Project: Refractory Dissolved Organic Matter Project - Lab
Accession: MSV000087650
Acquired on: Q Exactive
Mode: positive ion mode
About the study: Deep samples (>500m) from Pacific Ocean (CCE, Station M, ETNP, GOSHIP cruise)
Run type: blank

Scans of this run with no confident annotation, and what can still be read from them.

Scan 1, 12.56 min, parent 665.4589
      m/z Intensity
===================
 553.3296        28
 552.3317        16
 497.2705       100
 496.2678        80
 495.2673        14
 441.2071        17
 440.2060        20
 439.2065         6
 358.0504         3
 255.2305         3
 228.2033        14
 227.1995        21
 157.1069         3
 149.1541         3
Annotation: Best ion formula, uncertain: C42H64O4P+. What was isolated is the M+2 isotope of that ion.

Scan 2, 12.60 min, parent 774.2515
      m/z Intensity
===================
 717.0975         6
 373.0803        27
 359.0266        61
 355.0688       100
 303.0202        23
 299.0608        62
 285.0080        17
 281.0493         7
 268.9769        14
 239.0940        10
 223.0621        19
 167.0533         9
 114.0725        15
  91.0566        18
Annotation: Likely siloxane background ion. Estimated probability 0.95.

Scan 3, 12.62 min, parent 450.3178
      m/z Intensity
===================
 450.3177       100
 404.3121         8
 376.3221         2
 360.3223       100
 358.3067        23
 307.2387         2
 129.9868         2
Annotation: Formula candidates: C24H45NNaO5+ 0.10.

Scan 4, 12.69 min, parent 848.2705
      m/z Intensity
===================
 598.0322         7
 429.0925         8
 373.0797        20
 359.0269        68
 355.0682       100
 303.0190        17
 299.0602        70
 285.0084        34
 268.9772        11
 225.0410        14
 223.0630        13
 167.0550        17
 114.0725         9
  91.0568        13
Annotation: Likely siloxane background ion. Estimated probability 0.95.

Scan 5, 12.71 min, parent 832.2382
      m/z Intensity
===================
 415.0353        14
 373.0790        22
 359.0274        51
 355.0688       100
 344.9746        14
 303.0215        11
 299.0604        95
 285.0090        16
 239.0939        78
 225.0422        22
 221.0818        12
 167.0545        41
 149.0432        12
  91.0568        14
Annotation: Likely siloxane background ion. Estimated probability 0.95.

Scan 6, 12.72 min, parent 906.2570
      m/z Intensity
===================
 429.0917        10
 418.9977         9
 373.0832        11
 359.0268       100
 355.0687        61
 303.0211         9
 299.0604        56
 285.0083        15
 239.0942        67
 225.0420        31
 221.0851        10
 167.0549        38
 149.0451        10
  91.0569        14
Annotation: Likely siloxane background ion. Estimated probability 0.95.

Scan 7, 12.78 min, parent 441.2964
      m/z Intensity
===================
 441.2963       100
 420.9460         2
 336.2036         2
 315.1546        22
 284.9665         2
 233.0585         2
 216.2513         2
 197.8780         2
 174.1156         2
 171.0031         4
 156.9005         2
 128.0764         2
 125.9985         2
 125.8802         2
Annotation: C26H42NaO4+; most likely C26H42O4 as [M+Na]+. No structure assigned. Class: Benzene and substituted derivatives. Estimated probability 0.79.
Peaks:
m/z 441.2963 precursor
m/z 315.1546 C17H24NaO4+
Chance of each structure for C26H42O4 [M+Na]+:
Diisononyl phthalate, CC(C)CCCCCCOC(=O)c1ccccc1C(=O)OCCCCCCC(C)C, p=0.30
Bis(3,5,5-trimethylhexyl) phthalate, CC(CCOC(=O)c1ccccc1C(=O)OCCC(C)CC(C)(C)C)CC(C)(C)C, p=0.05
not listed, p=0.65

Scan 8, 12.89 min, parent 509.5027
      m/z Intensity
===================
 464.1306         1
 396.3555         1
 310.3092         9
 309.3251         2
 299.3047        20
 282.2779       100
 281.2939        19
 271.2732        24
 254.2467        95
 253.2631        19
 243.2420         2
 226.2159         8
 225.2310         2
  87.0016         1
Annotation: Tentatively N-[2-(tetradecanoylamino)ethyl]hexadecanamide, CCCCCCCCCCCCCCCC(=O)NCCNC(=O)CCCCCCCCCCCCC or a related isomer (C32H64N2O2, [M+H]+). Class: Fatty Acyls. Estimated probability 0.51.
Peaks:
m/z 310.3092 C20H40NO+
m/z 299.3047 C18H39N2O+
m/z 282.2779 C18H36NO+
m/z 281.2939 C18H37N2+
m/z 271.2732 C16H35N2O+
m/z 254.2467 C16H32NO+
m/z 253.2631 C16H33N2+
m/z 226.2159 C14H28NO+
Chance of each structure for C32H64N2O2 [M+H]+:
N-[2-(tetradecanoylamino)ethyl]hexadecanamide, CCCCCCCCCCCCCCCC(=O)NCCNC(=O)CCCCCCCCCCCCC, p=0.44
not listed, p=0.56

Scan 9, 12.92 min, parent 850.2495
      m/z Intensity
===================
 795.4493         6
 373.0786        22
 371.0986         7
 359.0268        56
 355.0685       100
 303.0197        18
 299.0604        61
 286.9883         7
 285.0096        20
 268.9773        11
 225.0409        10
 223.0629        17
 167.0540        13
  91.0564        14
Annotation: Likely siloxane background ion. Estimated probability 0.95.

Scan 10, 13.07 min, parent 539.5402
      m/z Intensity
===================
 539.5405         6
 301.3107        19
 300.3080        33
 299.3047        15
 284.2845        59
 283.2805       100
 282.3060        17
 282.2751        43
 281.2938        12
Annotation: Best ion formula, uncertain: C34H69N2O2+. What was isolated is the M+2 isotope of that ion.

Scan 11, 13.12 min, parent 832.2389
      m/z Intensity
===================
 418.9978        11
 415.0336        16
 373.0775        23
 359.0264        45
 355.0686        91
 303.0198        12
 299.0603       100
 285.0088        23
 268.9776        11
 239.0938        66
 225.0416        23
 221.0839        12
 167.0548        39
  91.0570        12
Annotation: Likely siloxane background ion. Estimated probability 0.95.

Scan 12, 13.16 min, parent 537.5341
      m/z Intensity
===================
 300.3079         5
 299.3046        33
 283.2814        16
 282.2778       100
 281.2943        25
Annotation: Tentatively N-[2-(hexadecanoylamino)ethyl]hexadecanamide, CCCCCCCCCCCCCCCC(=O)NCCNC(=O)CCCCCCCCCCCCCCC or a related isomer (C34H68N2O2, [M+H]+). Class: Fatty Acyls. Estimated probability 0.68.
Peaks:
m/z 299.3046 C18H39N2O+
m/z 282.2778 C18H36NO+
m/z 281.2943 C18H37N2+
Chance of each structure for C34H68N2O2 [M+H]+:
N-[2-(hexadecanoylamino)ethyl]hexadecanamide, CCCCCCCCCCCCCCCC(=O)NCCNC(=O)CCCCCCCCCCCCCCC, p=0.68
not listed, p=0.32

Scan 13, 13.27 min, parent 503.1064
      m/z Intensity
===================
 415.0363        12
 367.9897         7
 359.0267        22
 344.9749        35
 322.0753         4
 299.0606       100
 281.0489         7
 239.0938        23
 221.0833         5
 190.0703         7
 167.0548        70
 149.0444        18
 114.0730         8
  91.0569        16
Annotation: Likely siloxane background ion. Estimated probability 0.95.

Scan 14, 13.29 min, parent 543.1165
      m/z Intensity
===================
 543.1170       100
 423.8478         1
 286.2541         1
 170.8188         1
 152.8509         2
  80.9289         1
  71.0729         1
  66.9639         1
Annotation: Likely inorganic or metal-containing ion. Estimated probability 0.65.

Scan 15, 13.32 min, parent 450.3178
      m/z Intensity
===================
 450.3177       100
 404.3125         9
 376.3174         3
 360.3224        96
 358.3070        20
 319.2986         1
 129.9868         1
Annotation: Formula candidates: C24H45NNaO5+ 0.11.
